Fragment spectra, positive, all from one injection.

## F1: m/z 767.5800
mass 81.070, intensity 5, ion C6H9+;
mass 95.086, intensity 5, ion C7H11+;
mass 107.086, intensity 4, ion C8H11+;
mass 109.101, intensity 5, ion C8H13+;
mass 121.101, intensity 5, ion C9H13+;
mass 135.117, intensity 8, ion C10H15+;
mass 147.117, intensity 5, ion C11H15+;
mass 149.133, intensity 5, ion C11H17+;
mass 161.132, intensity 6, ion C12H17+;
mass 163.148, intensity 3;
mass 175.148, intensity 6, ion C13H19+;
mass 181.123, intensity 4;
mass 189.164, intensity 5, ion C14H21+;
mass 195.138, intensity 7, ion C12H19O2+;
mass 201.164, intensity 4;
mass 203.180, intensity 3;
mass 215.179, intensity 9, ion C16H23+;
mass 221.154, intensity 6, ion C14H21O2+;
mass 229.195, intensity 4, ion C17H25+;
mass 243.210, intensity 6, ion C18H27+;
mass 247.169, intensity 5, ion C16H23O2+;
mass 261.184, intensity 4;
mass 275.200, intensity 4;
mass 321.257, intensity 6, ion C24H33+;
mass 339.268, intensity 13, ion C24H35O+;
mass 340.271, intensity 4;
mass 357.279, intensity 100, ion C24H37O2+;
mass 358.282, intensity 28
ID: Tentatively CC(CCC(=O)OC1CCC2(C)C(CCC3C2CC(O)C2(C)C(C(C)CCC(=O)O)CCC32)C1)C1CCC2C3CCC4CC(O)CCC4(C)C3CC(O)C12C or a related isomer (C48H78O7, [M+H]+). (p = 0.51). Observed at 5.0 min.

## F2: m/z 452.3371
mass 60.045, intensity 17;
mass 61.040, intensity 7;
mass 81.070, intensity 8, ion C6H9+;
mass 95.085, intensity 7, ion C7H11+;
mass 104.107, intensity 9;
mass 107.085, intensity 5, ion C8H11+;
mass 109.101, intensity 6, ion C8H13+;
mass 121.101, intensity 6, ion C9H13+;
mass 133.101, intensity 4, ion C10H13+;
mass 135.117, intensity 9, ion C10H15+;
mass 147.117, intensity 6, ion C11H15+;
mass 149.133, intensity 7, ion C11H17+;
mass 161.132, intensity 7, ion C12H17+;
mass 163.148, intensity 5, ion C12H19+;
mass 175.148, intensity 7, ion C13H19+;
mass 181.122, intensity 4, ion C11H17O2+;
mass 189.164, intensity 5, ion C14H21+;
mass 195.138, intensity 7, ion C12H19O2+;
mass 215.179, intensity 11, ion C16H23+;
mass 221.153, intensity 7, ion C14H21O2+;
mass 229.195, intensity 5, ion C17H25+;
mass 243.210, intensity 6, ion C18H27+;
mass 247.169, intensity 6, ion C16H23O2+;
mass 275.200, intensity 4, ion C18H27O2+ (loss of C8H19NO3);
mass 321.257, intensity 7, ion C24H33+ (loss of C2H13NO5);
mass 339.268, intensity 13, ion C24H35O+ (loss of C2H11NO4);
mass 357.279, intensity 100, ion C24H37O2+ (loss of C2H9NO3);
mass 358.282, intensity 28
ID: Tentatively CC(=O)OC1CCC2(C)C(CCC3C2CC(O)C2(C)C(C(C)CCC(=O)O)CCC32)C1 or a related isomer (C26H42O5, [M+NH4]+). (p = 0.51). Observed at 5.0 min.
Structure candidates for C26H42O5 [M+NH4]+, most likely first: CC(=O)OC1CC2CC(O)CCC2(C)C2CCC3(C)C(C(C)CCC(=O)O)CCC3C12: 0.11; CC(=O)OC1CCC2(C)C(CCC3C2CC(O)C2(C)C(C(C)CCC(=O)O)CCC32)C1: 0.10; CC(=O)OC1CCC2(C)C(C1)CC(O)C1C2CCC2(C)C(C(C)CCC(=O)O)CCC12: 0.09; CC(=O)OC1CC2C(CCC3CC(O)CCC32C)C2CCC(C(C)CCC(=O)O)C12C: 0.05; other: 0.65

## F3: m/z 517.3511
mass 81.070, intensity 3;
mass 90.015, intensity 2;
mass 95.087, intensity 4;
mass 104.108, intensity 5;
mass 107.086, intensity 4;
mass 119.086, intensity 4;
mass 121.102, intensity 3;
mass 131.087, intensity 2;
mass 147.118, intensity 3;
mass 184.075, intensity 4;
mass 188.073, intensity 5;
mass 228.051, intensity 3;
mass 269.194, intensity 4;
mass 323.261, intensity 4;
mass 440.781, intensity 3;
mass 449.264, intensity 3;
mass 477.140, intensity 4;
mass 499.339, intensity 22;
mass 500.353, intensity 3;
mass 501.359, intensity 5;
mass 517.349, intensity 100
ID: Ion formula probably C31H49O6+. A better scan would help confirm this. Observed at 4.9 min.

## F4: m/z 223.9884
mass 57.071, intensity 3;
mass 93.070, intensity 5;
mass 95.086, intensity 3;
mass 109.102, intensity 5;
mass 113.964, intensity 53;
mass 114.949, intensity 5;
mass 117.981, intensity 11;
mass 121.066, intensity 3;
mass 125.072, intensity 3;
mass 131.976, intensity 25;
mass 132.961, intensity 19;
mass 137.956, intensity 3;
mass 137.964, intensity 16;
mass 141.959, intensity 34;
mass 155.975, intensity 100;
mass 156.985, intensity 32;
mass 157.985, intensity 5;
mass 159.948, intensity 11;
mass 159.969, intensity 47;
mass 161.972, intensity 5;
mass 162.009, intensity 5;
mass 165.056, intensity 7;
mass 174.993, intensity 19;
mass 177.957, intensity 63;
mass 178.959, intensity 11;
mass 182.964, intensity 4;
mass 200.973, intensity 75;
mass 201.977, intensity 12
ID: Likely inorganic or metal-containing ion. (p = 0.80). Observed at 4.9 min.

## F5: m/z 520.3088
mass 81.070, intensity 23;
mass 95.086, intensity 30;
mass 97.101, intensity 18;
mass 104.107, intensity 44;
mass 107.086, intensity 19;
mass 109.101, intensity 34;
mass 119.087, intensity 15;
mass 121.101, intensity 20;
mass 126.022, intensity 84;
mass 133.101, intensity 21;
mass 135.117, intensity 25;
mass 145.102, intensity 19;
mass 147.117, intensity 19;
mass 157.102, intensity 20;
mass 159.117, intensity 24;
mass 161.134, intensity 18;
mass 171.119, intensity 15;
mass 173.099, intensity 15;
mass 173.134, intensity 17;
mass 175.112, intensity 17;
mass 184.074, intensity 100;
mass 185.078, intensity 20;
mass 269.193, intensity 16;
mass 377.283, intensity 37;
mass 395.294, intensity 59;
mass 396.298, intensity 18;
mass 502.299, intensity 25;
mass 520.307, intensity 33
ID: Losses from the precursor: H2O to 502.299. Ranked ion formulas (unconfirmed): C29H46NO5S+ (score 0.74, explains 92%). Under C29H46NO5S+: main product ions: 502.299 C29H44NO4S+, 395.294 C27H39O2+, 377.283 C27H37O+, 269.193 C16H29OS+, 175.112 C12H15O+, 173.134 C13H17+, 173.099 C9H17OS+, 159.117 C12H15+, 157.102 C12H13+, 147.117 C11H15+, 145.102 C11H13+, 135.117 C10H15+, 133.101 C10H13+, 126.022 C2H8NO3S+, 121.101 C9H13+, 109.101 C8H13+, 107.086 C8H11+, 104.107 C5H14NO+, 97.101 C7H13+, 95.086 C7H11+, 81.070 C6H9+. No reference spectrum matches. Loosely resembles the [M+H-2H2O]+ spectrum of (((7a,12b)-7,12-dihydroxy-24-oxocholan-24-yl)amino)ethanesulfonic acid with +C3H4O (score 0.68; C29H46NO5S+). Observed at 5.0 min.

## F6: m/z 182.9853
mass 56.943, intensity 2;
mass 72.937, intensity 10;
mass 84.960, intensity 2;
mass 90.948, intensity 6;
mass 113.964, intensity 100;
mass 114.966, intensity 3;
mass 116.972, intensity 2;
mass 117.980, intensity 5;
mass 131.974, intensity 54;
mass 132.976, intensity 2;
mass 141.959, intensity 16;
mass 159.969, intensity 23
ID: Likely inorganic or metal-containing ion. (p = 0.80). Observed at 5.0 min.

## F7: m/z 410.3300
mass 81.070, intensity 10, ion C6H9+;
mass 83.086, intensity 4, ion C6H11+;
mass 93.071, intensity 4, ion C7H9+;
mass 95.086, intensity 7, ion C7H11+;
mass 105.071, intensity 4, ion C8H9+;
mass 107.086, intensity 7, ion C8H11+;
mass 109.102, intensity 5;
mass 121.103, intensity 8;
mass 133.103, intensity 5;
mass 135.117, intensity 18, ion C10H15+;
mass 145.103, intensity 3;
mass 147.117, intensity 11, ion C11H15+;
mass 149.133, intensity 12, ion C11H17+;
mass 159.118, intensity 4;
mass 161.132, intensity 15, ion C12H17+;
mass 175.148, intensity 8, ion C13H19+;
mass 189.167, intensity 6;
mass 195.141, intensity 5;
mass 201.166, intensity 4;
mass 215.183, intensity 7;
mass 221.157, intensity 5;
mass 238.256, intensity 4;
mass 275.205, intensity 6;
mass 321.263, intensity 4;
mass 339.274, intensity 6;
mass 357.279, intensity 100, ion C24H37O2+ (loss of 2 H2O + NH3);
mass 358.282, intensity 31;
mass 359.288, intensity 3
ID: [M+NH4]+ of C24H40O4; probably Deoxycholic acid, CC(CCC(=O)O)C1CCC2C3CCC4CC(O)CCC4(C)C3CC(O)C12C or a near isomer. Likely class: Steroids and steroid derivatives. (p = 0.84). Observed at 5.0 min.
Structure candidates for C24H40O4 [M+NH4]+, most likely first: Deoxycholic acid, CC(CCC(=O)O)C1CCC2C3CCC4CC(O)CCC4(C)C3CC(O)C12C: 0.41; Hyodeoxycholic acid, CC(CCC(=O)O)C1CCC2C3CC(O)C4CC(O)CCC4(C)C3CCC12C: 0.08; ChenoDeoxyCholic acid, CC(CCC(=O)O)C1CCC2C3C(O)CC4CC(O)CCC4(C)C3CCC12C: 0.08; CC(CCC(=O)O)C1CCC2C3CCC4CC(O)CCC4(C)C3C(O)CC12C: 0.04; 11beta,12beta-Dihydroxy-5beta-cholan-24-oic Acid, CC(CCC(=O)O)C1CCC2C3CCC4CCCCC4(C)C3C(O)C(O)C12C: 0.04; other: 0.35

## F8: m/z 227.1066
mass 91.054, intensity 21, ion C7H7+ (loss of C8H8O2);
mass 97.028, intensity 4, ion C5H5O2+ (loss of C10H10);
mass 103.054, intensity 5, ion C8H7+ (loss of C7H8O2);
mass 105.070, intensity 4, ion C8H9+ (loss of C7H6O2);
mass 107.049, intensity 3, ion C7H7O+ (loss of C8H8O);
mass 107.086, intensity 3, ion C8H11+ (loss of C7H4O2);
mass 115.054, intensity 3, ion C9H7+ (loss of C6H8O2);
mass 117.070, intensity 40, ion C9H9+ (loss of C6H6O2);
mass 118.073, intensity 4;
mass 121.065, intensity 17, ion C8H9O+ (loss of C7H6O);
mass 123.044, intensity 7, ion C7H7O2+ (loss of C8H8);
mass 129.070, intensity 7, ion C10H9+ (loss of C5H6O2);
mass 131.086, intensity 6, ion C10H11+ (loss of C5H4O2);
mass 135.044, intensity 7, ion C8H7O2+ (loss of C7H8);
mass 135.080, intensity 5, ion C9H11O+ (loss of C6H4O);
mass 141.070, intensity 3, ion C11H9+ (loss of C4H6O2);
mass 143.086, intensity 9, ion C11H11+ (loss of C4H4O2);
mass 149.060, intensity 30, ion C9H9O2+ (loss of C6H6);
mass 150.063, intensity 3;
mass 166.078, intensity 3;
mass 167.085, intensity 9, ion C13H11+ (loss of C2H4O2);
mass 177.070, intensity 2, ion C14H9+ (loss of CH6O2);
mass 194.073, intensity 4, ion C14H10O+•;
mass 195.080, intensity 6, ion C14H11O+ (loss of CH4O);
mass 196.087, intensity 2;
mass 209.096, intensity 3, ion C15H13O+ (loss of H2O);
mass 212.083, intensity 6, ion C14H12O2+•;
mass 227.107, intensity 100, ion C15H15O2+ (precursor)
ID: [M+H]+ of C15H14O2; best candidate, uncertain: Pinosylvin methyl ether, COc1cc(O)cc(C=Cc2ccccc2)c1. Likely class: Stilbenes. (p = 0.57). Observed at 4.9 min.
Structure candidates for C15H14O2 [M+H]+, most likely first: Pinosylvin methyl ether, COc1cc(O)cc(C=Cc2ccccc2)c1: 0.57; C=C1C(OC)=CC(=O)C1C=Cc1ccccc1: 0.04; 5-methoxy-2-[(E)-2-phenylethenyl]phenol, COc1ccc(C=Cc2ccccc2)c(O)c1: 0.03; other: 0.36

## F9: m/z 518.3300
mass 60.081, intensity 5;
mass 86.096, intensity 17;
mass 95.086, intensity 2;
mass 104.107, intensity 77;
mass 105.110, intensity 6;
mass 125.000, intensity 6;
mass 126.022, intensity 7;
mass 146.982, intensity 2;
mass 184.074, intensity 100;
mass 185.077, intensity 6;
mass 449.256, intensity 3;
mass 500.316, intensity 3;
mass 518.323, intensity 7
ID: Small ions: 104.107 C5H14NO+, 86.096 C5H12N+. Formula: undetermined. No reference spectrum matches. Observed at 5.0 min.

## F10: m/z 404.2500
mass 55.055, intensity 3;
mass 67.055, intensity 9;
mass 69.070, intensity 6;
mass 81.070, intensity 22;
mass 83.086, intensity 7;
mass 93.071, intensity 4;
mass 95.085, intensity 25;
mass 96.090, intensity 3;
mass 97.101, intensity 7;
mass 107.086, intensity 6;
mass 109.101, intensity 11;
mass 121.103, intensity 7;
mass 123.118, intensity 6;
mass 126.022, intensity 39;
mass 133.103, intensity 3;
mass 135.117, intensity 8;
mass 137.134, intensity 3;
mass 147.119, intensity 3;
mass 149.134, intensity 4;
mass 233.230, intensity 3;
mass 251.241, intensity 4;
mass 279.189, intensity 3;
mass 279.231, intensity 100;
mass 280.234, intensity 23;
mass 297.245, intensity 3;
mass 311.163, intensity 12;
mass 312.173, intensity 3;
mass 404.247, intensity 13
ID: Small ions: 135.117 C10H15+, 109.101 C8H13+, 107.086 C8H11+, 97.101 C7H13+, 95.085 C7H11+, 83.086 C6H11+, 81.070 C6H9+, 69.070 C5H9+, 67.055 C5H7+. Formula: undetermined. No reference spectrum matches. Observed at 5.0 min.

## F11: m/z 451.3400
mass 60.045, intensity 30;
mass 69.071, intensity 27, ion C5H9+;
mass 81.070, intensity 67, ion C6H9+;
mass 83.086, intensity 28, ion C6H11+;
mass 95.085, intensity 71, ion C7H11+;
mass 104.108, intensity 35;
mass 107.087, intensity 38;
mass 109.101, intensity 53, ion C8H13+;
mass 121.101, intensity 45, ion C9H13+;
mass 126.024, intensity 35;
mass 133.102, intensity 23;
mass 135.119, intensity 33;
mass 140.070, intensity 25;
mass 145.103, intensity 23;
mass 147.119, intensity 27;
mass 149.134, intensity 30;
mass 159.117, intensity 16, ion C12H15+;
mass 161.135, intensity 39;
mass 165.092, intensity 20;
mass 175.150, intensity 26;
mass 184.030, intensity 36;
mass 201.167, intensity 24;
mass 215.182, intensity 28;
mass 311.257, intensity 100, ion C19H35O3+ (loss of C8H12O2);
mass 312.266, intensity 23;
mass 357.279, intensity 58, ion C24H37O2+ (loss of C3H10O3);
mass 415.321, intensity 91, ion C27H43O3+ (loss of 2 H2O);
mass 416.331, intensity 39, ion C27H44O3+•
ID: Composition C27H47O5+; not identified further. A better scan would help confirm this. (p = 0.97). Observed at 5.0 min.

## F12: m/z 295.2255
mass 55.055, intensity 32, ion C4H7+;
mass 67.055, intensity 79, ion C5H7+;
mass 69.070, intensity 58, ion C5H9+;
mass 71.086, intensity 69, ion C5H11+;
mass 79.054, intensity 41, ion C6H7+;
mass 81.070, intensity 100, ion C6H9+;
mass 83.086, intensity 49, ion C6H11+;
mass 91.055, intensity 25, ion C7H7+;
mass 93.071, intensity 65;
mass 95.086, intensity 85, ion C7H11+;
mass 97.102, intensity 62;
mass 99.082, intensity 59;
mass 105.071, intensity 26;
mass 107.086, intensity 43, ion C8H11+ (loss of C10H20O3);
mass 109.103, intensity 81;
mass 111.082, intensity 25;
mass 119.087, intensity 37;
mass 121.101, intensity 48, ion C9H13+ (loss of C9H18O3);
mass 125.098, intensity 44;
mass 133.067, intensity 89;
mass 133.103, intensity 36;
mass 135.117, intensity 51, ion C10H15+ (loss of C8H16O3);
mass 147.117, intensity 47, ion C11H15+ (loss of C7H16O3);
mass 149.133, intensity 38, ion C11H17+ (loss of C7H14O3);
mass 151.113, intensity 42, ion C10H15O+ (loss of C8H16O2);
mass 165.130, intensity 25;
mass 277.215, intensity 81, ion C18H29O2+ (loss of H2O);
mass 279.236, intensity 56
ID: C18H31O3+; most likely C18H30O3 as [M+H]+. No structure assigned. (p = 0.88). Observed at 5.0 min.

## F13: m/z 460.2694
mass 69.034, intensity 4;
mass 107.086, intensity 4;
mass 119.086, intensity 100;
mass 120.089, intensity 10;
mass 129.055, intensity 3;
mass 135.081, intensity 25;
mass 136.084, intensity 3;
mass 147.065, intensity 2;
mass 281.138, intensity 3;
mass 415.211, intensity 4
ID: Small ions: 119.086 C9H11+. Formula: undetermined. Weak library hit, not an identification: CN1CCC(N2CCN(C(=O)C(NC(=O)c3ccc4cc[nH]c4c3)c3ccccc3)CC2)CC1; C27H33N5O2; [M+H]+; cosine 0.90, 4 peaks. Observed at 4.9 min.

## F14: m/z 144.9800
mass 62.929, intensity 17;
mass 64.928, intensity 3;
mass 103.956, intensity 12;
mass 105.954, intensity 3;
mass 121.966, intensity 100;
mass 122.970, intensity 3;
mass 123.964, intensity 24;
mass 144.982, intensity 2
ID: Likely inorganic or metal-containing ion. (p = 0.80). Observed at 4.9 min.

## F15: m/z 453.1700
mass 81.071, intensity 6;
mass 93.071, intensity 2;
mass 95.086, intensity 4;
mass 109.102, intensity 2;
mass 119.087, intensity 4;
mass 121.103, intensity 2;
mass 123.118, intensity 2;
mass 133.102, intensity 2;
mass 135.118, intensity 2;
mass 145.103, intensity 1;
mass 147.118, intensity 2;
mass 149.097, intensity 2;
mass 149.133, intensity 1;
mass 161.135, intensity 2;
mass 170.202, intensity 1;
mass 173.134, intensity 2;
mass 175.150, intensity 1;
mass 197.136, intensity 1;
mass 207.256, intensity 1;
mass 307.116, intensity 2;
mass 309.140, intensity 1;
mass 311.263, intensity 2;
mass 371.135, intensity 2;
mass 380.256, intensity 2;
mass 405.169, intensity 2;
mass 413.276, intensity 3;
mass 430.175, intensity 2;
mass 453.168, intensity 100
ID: Small ions: 149.133 C11H17+, 147.118 C11H15+, 123.118 C9H15+, 109.102 C8H13+, 95.086 C7H11+, 93.071 C7H9+, 81.071 C6H9+. Formula: undetermined. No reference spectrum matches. Observed at 4.9 min.

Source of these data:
Sample origin: Mus musculus
Mass spectrometer: Q Exactive
Method: RPLC positive mode Q Exactive
Health: obstructive sleep apnea model
Medium: high-fat diet
Genotype: Ldlr knockout
Time: age 13.5 weeks
Material: feces
Treatment: intermittent hypoxia and hypercapnia
Project: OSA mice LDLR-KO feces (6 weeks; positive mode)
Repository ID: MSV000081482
